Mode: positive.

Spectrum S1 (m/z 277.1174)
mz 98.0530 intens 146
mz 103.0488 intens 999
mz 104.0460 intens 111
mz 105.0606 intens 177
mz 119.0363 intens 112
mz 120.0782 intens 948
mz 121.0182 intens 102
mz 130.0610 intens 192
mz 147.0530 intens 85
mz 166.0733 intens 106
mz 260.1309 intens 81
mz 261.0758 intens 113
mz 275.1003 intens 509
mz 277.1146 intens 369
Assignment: Best ion formula, uncertain: C14H17N2O4+. This spectrum alone may not be enough to confirm it. RT = 479 s

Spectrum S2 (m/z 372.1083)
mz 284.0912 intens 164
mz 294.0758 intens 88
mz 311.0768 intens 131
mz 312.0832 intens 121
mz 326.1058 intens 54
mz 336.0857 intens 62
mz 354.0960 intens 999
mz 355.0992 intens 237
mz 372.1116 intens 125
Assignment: Ion C19H18NO7+, likely [M+H]+ of C19H17NO7; structure open. (p = 0.72). RT = 492 s.
Annotated peaks: 372.1116 C19H18NO7+ (precursor) | 354.0960 C19H16NO6+ loss of H2O | 336.0857 C19H14NO5+ loss of 2 H2O | 294.0758 C17H12NO4+ loss of C2H6O3 | 284.0912 C16H14NO4+ loss of C3H4O3

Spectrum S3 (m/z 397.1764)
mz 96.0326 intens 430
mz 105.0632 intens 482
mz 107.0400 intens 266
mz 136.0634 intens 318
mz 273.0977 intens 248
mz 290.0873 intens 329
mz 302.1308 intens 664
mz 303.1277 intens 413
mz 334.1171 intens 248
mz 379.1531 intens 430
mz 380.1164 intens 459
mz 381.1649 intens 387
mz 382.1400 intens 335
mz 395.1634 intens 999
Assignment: No confident match or formula. RT = 497 s

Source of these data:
Species: Niallia circulans
MS platform: micrOTOF-Q II
Preparation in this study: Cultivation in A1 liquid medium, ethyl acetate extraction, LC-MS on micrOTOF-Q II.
Material: culture extract
Medium: A1 liquid medium
Extract: ethyl acetate
Study: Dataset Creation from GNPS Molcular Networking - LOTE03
